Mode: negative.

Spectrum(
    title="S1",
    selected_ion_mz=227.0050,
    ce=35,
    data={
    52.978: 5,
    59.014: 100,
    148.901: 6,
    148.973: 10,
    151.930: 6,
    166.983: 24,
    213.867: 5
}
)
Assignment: Formula candidates: C6H11O5S2- (66% of fragment height). The spectrum may be mixed. Elutes at 571 s.

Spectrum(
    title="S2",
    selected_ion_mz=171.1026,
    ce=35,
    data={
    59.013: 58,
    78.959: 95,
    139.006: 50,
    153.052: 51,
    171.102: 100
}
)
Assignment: Tentative composition C9H15O3-. This scan alone may not settle the call. Elutes at 566 s.

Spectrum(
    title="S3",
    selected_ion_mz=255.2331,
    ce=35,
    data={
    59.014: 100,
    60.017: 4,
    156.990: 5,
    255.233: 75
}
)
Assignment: Ion formula C16H31O2-; adduct and structure open. This scan alone may not settle the call. Elutes at 571 s.
Possible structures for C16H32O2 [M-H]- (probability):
  Tetradecyl acetate, CCCCCCCCCCCCCCOC(C)=O, p=0.22
  tetradecan-2-yl acetate, CCCCCCCCCCCCC(C)OC(C)=O, p=0.05
  tetradecan-6-yl acetate, CCCCCCCCC(CCCCC)OC(C)=O, p=0.03
  tetradecan-7-yl acetate, CCCCCCCC(CCCCCC)OC(C)=O, p=0.03
  not listed, p=0.67
Fragment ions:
  59.014 = C2H3O2- loss of C14H28
  255.233 = C16H31O2- precursor

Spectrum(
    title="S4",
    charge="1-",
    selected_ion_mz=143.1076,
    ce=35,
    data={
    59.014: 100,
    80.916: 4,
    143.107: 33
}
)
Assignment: C8H15O2-; most likely C8H16O2 as [M-H]-. No structure assigned. Elutes at 565 s.
Possible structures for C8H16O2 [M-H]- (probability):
  Hexyl acetate, CCCCCCOC(C)=O, p=0.25
  not listed, p=0.75
Fragment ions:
  59.014 = C2H3O2- loss of C6H12
  143.107 = C8H15O2- precursor

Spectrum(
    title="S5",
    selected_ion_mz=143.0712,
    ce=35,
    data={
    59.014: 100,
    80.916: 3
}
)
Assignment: C7H11O3-; most likely C7H12O3 as [M-H]-. No structure assigned. The spectrum may be mixed. Elutes at 569 s.
Fragment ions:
  59.014 = C2H3O2- loss of C5H8O

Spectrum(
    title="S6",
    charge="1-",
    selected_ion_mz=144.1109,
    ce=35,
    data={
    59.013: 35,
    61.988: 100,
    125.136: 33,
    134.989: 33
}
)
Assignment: Tentative composition C8H15O2-. The selected precursor is its M+1 isotope peak. Elutes at 571 s.

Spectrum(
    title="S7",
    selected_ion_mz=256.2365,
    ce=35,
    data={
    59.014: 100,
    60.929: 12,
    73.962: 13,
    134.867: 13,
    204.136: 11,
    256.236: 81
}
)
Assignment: C16H31O2-; most likely C16H32O2 as [M-H]-. No structure assigned. The selected precursor is its M+1 isotope peak. Elutes at 566 s.

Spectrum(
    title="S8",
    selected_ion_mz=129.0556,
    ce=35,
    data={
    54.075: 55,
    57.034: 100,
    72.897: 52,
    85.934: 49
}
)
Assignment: Tentative composition C6H9O3-. This scan alone may not settle the call. Some main peaks are unassigned, so the spectrum may be mixed. Elutes at 564 s.

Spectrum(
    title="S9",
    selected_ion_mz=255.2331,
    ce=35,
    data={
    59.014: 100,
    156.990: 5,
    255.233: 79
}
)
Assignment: C16H31O2-; most likely C16H32O2 as [M-H]-. No structure assigned. Elutes at 565 s.
Possible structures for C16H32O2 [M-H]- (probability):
  Tetradecyl acetate, CCCCCCCCCCCCCCOC(C)=O, p=0.13
  not listed, p=0.87
Fragment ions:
  59.014 = C2H3O2- loss of C14H28
  255.233 = C16H31O2- precursor

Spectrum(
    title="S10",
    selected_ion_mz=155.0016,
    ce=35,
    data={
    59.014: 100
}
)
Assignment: Tentative composition C3H7O5S-. This spectrum alone may not be enough to confirm it. Elutes at 567 s.
Possible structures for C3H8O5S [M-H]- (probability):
  LLQ, O=S(=O)(O)CC(O)CO, p=0.45
  2,2-dihydroxypropane-1-sulfonic acid, CC(O)(O)CS(=O)(=O)O, p=0.03
  not listed, p=0.52
Fragment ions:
  59.014 = C2H3O2- loss of CH4O3S

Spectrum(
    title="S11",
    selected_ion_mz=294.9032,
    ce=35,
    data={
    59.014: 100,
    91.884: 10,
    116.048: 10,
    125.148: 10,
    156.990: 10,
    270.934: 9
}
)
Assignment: Likely salt cluster ion: C4H6O8ClK2-. This scan alone may not settle the call. Elutes at 571 s.

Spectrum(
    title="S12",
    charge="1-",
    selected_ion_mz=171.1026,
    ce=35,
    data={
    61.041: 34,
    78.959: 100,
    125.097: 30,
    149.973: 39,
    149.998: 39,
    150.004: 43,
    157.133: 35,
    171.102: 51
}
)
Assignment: Tentative composition C9H15O3-. This scan alone may not settle the call. Some main peaks are unassigned, so the spectrum may be mixed. Elutes at 572 s.

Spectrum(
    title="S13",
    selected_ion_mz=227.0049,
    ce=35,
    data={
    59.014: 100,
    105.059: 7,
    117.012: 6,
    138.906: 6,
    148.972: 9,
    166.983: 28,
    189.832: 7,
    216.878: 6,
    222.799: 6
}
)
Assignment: Unassigned. The spectrum may be mixed. Elutes at 565 s.

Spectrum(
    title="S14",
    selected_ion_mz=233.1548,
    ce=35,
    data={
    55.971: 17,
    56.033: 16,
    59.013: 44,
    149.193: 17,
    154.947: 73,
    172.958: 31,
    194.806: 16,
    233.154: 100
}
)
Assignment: Tentative composition C15H21O2-. This scan alone may not settle the call. Some main peaks are unassigned, so the spectrum may be mixed. Elutes at 568 s.

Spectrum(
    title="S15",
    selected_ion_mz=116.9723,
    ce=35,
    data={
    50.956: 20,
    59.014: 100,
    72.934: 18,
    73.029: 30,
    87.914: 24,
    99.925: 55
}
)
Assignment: Not annotated. Elutes at 569 s.

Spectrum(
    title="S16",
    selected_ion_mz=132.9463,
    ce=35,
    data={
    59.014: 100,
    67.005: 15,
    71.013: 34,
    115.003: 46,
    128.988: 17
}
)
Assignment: No annotation. Elutes at 567 s.

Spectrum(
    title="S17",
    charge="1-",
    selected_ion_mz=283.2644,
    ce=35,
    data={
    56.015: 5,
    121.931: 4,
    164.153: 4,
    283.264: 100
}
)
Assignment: Tentative composition C18H35O2-. Elutes at 567 s.

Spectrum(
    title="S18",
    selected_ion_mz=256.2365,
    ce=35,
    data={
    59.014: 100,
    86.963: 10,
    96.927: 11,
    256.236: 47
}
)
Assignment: C16H31O2-; most likely C16H32O2 as [M-H]-. No structure assigned. The selected precursor is its M+1 isotope peak. Elutes at 572 s.

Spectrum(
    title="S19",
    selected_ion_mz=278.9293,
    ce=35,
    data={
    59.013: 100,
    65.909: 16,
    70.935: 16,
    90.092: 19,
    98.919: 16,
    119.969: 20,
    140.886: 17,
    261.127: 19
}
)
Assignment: Likely salt cluster ion: C4H6O8ClNaK-. This scan alone may not settle the call. Elutes at 569 s.

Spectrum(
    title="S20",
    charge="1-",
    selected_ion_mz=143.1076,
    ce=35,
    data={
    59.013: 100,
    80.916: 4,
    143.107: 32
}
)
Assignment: C8H15O2-; most likely C8H16O2 as [M-H]-. No structure assigned. Elutes at 570 s.
Possible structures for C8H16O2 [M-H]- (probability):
  octanoate, CCCCCCCC(=O)O, p=0.27
  Hexyl acetate, CCCCCCOC(C)=O, p=0.06
  not listed, p=0.67
Fragment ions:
  59.013 = C2H3O2- loss of C6H12
  143.107 = C8H15O2- precursor

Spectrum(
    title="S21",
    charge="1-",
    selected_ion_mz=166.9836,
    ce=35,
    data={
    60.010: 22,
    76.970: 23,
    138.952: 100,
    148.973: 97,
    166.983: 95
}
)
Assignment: Likely inorganic or metal-containing ion. Elutes at 568 s.

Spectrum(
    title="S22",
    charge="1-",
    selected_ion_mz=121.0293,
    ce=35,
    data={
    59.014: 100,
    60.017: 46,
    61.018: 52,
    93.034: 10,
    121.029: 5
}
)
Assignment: C7H5O2-; most likely C7H6O2 as [M-H]-. No structure assigned. Elutes at 567 s.

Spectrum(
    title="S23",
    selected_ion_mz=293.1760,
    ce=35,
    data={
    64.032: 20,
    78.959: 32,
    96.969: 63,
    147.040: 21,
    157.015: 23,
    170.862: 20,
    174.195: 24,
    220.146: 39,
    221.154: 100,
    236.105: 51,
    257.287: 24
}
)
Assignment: Ion formula C17H25O4-; adduct and structure open. This scan alone may not settle the call. Elutes at 564 s.
Fragment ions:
  64.032 = C5H4-•
  220.146 = C14H20O2-•
  221.154 = C14H21O2- loss of C3H4O2
  236.105 = C13H16O4-•

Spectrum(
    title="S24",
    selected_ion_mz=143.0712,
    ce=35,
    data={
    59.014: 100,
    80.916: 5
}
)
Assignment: C7H11O3-; most likely C7H12O3 as [M-H]-. No structure assigned. The spectrum may be mixed. Elutes at 564 s.
Fragment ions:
  59.014 = C2H3O2- loss of C5H8O

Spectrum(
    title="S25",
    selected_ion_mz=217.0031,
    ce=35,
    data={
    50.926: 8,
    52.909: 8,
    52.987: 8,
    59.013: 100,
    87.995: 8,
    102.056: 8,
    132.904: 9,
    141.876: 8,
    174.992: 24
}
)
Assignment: Formula candidates: C4H11O6P2- (29% of fragment height). Neutral losses: C2H2O to 174.992. Elutes at 569 s.

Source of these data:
Species: Vibrio cholerae
Mass spectrometer: Thermo Fusion Orbitrap
Study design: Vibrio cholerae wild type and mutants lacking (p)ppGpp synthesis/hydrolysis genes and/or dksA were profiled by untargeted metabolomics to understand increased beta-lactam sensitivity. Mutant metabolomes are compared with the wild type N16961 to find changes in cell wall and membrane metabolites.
Material: bacterial cells
Genotype: wild type
Strain: N16961 background
Method: hilic neg
Sample: sample source: Bacterial origin
Study: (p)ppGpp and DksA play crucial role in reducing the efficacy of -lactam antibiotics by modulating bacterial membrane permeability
